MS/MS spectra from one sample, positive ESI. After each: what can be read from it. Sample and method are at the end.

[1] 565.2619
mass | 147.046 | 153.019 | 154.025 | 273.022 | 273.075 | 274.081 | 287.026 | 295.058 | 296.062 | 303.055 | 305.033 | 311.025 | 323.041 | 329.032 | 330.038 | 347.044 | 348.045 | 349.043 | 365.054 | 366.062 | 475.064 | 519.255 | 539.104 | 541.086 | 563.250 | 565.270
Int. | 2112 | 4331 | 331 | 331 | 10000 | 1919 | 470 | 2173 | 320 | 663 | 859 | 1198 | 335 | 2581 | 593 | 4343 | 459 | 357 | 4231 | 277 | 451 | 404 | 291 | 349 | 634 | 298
annotation | - | C7H5O4+ | - | - | - | - | - | - | - | - | - | - | - | - | - | - | - | - | - | - | - | - | - | - | - | precursor
ID: Ion C27H42NaO11+, likely [M+Na]+ of C27H42O11; structure open. Another ion of the same compound would help confirm this. Estimated probability 0.79. Observed at 289 s.

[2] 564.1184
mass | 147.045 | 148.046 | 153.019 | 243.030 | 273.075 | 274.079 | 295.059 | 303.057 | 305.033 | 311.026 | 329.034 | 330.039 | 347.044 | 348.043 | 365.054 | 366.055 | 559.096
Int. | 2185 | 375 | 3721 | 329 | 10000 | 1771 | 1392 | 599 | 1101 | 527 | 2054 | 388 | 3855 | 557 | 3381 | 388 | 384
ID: Formula candidates: C19H27NNaO17+ (score 0.24, explains 94%). Observed at 290 s.

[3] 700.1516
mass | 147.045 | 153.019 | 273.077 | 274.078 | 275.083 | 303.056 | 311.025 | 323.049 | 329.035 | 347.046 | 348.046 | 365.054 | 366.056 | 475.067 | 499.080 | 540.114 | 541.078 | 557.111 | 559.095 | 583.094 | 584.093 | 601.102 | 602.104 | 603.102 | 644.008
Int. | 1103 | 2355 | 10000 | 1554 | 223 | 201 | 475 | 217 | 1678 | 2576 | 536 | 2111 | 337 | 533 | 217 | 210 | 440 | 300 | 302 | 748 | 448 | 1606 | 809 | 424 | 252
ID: Formula candidates: C32H30NO17+ (score 0.40, explains 93%). Observed at 290 s.

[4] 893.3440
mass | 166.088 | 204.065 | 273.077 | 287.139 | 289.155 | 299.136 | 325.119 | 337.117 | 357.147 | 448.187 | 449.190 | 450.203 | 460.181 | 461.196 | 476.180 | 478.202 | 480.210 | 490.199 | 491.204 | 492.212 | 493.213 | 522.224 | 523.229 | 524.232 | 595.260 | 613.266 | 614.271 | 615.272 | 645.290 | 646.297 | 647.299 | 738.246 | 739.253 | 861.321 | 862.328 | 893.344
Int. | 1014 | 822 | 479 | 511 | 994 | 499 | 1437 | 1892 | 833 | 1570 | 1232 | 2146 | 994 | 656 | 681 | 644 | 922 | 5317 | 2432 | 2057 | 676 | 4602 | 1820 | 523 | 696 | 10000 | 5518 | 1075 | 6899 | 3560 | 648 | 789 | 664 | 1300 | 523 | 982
annotation | C9H12NO2+ | - | - | C16H19N2O3+ | C16H21N2O3+ | - | C18H17N2O4+ | - | C19H21N2O5+ | - | - | C25H28N3O5+ | - | - | - | - | - | C27H28N3O6+ | - | - | - | - | - | - | - | - | - | - | - | - | - | C37H40NO15+ | C35H39N4O14+ | C43H49N4O15+ loss of CH4O | - | precursor
ID: Ion C44H53N4O16+, likely [M+H]+ of C44H52N4O16; structure open. Class: Tetrapyrroles and derivatives. Estimated probability 0.90. Observed at 291 s.
Chance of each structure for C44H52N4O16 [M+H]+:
- C=CC1=C(C)C(Cc2[nH]c(C3c4[nH]c(Cc5[nH]c(C=O)c(C)c5CCOC5OC(COC(=O)CC(=O)O)C(O)C(O)C5O)c(C)c4C(=O)C3C(=O)OC)c(CCC(=O)O)c2C)NC1=O (in silico) 0.15
- other 0.85

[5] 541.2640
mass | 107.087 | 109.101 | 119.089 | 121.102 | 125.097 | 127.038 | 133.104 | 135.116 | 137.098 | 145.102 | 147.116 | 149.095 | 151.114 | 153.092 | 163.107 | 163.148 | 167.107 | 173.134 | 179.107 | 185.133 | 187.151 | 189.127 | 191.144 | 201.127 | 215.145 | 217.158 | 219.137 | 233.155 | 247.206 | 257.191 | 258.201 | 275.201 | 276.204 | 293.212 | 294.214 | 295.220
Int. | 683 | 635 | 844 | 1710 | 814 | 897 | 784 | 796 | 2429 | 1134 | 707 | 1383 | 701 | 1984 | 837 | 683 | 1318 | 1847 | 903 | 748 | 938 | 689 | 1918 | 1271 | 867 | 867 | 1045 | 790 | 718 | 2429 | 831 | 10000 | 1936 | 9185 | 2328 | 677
annotation | C8H11+ | C8H13+ | - | C9H13+ | C8H13O+ | - | - | C10H15+ | - | C11H13+ | - | - | - | C9H13O2+ | - | C12H19+ | C10H15O2+ | C13H17+ | C11H15O2+ | C14H17+ | - | - | C13H19O+ | C14H17O+ | C15H19O+ | C15H21O+ | - | C15H21O2+ | C17H27O+ | C18H25O+ | - | C18H27O2+ | - | C18H29O3+ | - | -
ID: Ion C27H41O11+, likely [M+H]+ of C27H40O11; structure open. Estimated probability 0.77. Observed at 291 s.

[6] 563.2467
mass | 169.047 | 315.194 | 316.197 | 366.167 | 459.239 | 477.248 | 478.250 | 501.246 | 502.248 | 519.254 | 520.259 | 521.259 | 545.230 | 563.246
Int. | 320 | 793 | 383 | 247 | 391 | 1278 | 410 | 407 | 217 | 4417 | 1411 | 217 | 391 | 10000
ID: Best ion formula, uncertain: C27H40NaO11+. A better scan would help confirm this. Observed at 292 s.

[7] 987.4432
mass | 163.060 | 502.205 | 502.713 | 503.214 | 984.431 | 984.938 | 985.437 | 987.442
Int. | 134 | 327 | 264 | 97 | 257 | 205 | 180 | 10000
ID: Composition C45H72NaO22+; not identified further. Another ion of the same compound would help confirm this. Observed at 298 s.

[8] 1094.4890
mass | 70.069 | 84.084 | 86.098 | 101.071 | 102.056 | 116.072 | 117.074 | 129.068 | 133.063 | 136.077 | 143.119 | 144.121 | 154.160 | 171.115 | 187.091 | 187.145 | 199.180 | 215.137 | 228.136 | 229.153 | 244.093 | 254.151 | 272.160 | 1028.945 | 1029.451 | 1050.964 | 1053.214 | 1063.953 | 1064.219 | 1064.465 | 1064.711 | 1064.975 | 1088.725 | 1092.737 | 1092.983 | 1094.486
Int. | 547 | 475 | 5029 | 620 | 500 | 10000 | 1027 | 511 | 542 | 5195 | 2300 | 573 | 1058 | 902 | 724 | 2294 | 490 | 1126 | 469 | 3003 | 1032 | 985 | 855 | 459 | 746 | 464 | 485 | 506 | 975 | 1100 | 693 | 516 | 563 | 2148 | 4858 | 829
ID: Fragments with one fitting formula: 154.160 C10H20N+, 116.072 C5H10NO2+, 102.056 C4H8NO2+, 101.071 C4H9N2O+. Observed at 314 s.

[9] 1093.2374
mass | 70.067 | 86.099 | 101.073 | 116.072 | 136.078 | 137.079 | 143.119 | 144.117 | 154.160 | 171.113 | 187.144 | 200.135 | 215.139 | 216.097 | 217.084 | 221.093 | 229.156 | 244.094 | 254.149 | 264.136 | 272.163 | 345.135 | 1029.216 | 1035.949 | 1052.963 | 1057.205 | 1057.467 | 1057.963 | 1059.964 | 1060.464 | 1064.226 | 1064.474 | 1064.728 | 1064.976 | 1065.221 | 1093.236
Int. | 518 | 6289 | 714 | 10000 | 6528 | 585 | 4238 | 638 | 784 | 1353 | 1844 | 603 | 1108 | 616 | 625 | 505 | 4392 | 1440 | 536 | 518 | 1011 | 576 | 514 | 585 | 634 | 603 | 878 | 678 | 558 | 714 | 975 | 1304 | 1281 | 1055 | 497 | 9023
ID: Fragments with one fitting formula: 154.160 C10H20N+, 136.078 C8H10NO+, 116.072 C5H10NO2+, 101.073 C4H9N2O+. Observed at 314 s.

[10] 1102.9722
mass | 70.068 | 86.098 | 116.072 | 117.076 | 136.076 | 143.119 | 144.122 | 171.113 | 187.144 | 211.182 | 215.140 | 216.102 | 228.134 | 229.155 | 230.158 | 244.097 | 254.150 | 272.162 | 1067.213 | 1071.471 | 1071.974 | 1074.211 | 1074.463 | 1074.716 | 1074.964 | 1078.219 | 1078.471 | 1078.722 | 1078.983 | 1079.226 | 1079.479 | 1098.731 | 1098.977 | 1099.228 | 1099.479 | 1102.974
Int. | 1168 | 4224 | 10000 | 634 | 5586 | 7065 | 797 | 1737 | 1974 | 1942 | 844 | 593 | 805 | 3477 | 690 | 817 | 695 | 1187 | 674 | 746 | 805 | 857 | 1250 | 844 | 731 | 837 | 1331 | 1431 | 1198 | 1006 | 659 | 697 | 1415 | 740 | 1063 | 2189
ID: Fragments with one fitting formula: 143.119 C7H15N2O+, 116.072 C5H10NO2+. Observed at 317 s.

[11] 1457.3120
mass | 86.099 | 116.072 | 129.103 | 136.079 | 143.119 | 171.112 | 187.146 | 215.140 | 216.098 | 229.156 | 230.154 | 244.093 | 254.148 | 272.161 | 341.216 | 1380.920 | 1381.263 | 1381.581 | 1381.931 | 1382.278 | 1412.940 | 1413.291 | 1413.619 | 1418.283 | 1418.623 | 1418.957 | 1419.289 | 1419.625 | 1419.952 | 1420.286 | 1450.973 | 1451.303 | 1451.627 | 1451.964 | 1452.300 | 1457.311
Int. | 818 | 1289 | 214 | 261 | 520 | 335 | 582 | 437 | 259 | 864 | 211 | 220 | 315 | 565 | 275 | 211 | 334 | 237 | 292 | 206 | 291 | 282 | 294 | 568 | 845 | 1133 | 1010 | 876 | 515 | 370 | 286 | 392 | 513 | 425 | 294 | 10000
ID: Mass differences fit C2H5NO2 to 1382.278. Fragments with one fitting formula: 116.072 C5H10NO2+. Observed at 318 s.

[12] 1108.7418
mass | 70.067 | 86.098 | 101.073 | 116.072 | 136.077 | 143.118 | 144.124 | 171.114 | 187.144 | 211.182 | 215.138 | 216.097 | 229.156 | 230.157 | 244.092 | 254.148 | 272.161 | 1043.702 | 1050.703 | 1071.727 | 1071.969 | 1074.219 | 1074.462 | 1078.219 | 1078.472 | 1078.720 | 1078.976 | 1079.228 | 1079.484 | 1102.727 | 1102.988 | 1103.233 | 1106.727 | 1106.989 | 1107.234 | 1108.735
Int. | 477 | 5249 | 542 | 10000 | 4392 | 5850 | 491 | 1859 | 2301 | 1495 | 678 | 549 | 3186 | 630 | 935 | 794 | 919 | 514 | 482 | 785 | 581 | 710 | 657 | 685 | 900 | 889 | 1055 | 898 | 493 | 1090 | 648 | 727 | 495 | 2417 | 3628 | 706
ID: Fragments with one fitting formula: 116.072 C5H10NO2+, 101.073 C4H9N2O+, 86.098 C5H12N+. Observed at 318 s.

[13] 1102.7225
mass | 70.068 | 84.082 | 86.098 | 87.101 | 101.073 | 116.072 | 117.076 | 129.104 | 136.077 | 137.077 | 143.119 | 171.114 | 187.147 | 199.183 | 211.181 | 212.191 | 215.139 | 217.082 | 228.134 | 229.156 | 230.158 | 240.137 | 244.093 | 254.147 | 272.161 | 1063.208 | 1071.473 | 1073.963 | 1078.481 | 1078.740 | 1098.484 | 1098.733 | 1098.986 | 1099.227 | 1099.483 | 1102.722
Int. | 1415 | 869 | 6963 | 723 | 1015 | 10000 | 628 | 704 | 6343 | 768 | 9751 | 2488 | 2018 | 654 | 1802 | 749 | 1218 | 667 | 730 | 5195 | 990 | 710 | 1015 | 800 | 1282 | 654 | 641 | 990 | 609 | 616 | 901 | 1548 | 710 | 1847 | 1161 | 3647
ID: Fragments with one fitting formula: 136.077 C8H10NO+, 129.104 C6H13N2O+, 116.072 C5H10NO2+, 84.082 C5H10N+. Observed at 319 s.

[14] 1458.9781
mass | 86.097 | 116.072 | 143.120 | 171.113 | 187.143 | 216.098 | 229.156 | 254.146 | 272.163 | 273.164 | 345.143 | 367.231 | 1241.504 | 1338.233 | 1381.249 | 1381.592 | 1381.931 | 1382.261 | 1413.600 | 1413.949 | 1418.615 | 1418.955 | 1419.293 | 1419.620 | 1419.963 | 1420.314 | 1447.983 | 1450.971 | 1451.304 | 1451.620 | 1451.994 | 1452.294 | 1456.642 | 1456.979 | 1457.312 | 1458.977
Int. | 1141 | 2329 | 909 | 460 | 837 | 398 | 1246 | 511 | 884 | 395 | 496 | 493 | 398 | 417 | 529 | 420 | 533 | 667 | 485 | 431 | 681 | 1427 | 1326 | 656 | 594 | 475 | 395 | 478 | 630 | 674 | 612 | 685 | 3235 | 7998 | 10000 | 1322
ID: Fragments with one fitting formula: 143.120 C7H15N2O+, 116.072 C5H10NO2+, 86.097 C5H12N+. Observed at 320 s.

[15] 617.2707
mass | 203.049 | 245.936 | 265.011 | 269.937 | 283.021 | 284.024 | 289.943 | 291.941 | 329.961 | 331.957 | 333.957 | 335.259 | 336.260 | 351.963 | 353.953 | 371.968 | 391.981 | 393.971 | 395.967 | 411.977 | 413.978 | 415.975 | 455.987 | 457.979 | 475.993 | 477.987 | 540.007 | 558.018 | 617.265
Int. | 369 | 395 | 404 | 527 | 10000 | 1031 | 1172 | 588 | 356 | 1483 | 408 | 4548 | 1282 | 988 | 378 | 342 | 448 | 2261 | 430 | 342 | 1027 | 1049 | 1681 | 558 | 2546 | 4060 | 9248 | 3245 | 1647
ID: Ion C27H47NaO12P+, likely [M+Na]+ of C27H47O12P; structure open. Much of the strong signal is not assigned to this ion. Observed at 368 s.

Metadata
Source given for the study: food metagenome
Acquired on: maXis
Study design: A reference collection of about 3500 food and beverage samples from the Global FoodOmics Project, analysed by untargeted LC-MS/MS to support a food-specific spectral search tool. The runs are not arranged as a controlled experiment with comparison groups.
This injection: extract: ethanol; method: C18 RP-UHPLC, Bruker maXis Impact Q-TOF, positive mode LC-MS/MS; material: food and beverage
Data set: Global Foodomics dataset 3500
MassIVE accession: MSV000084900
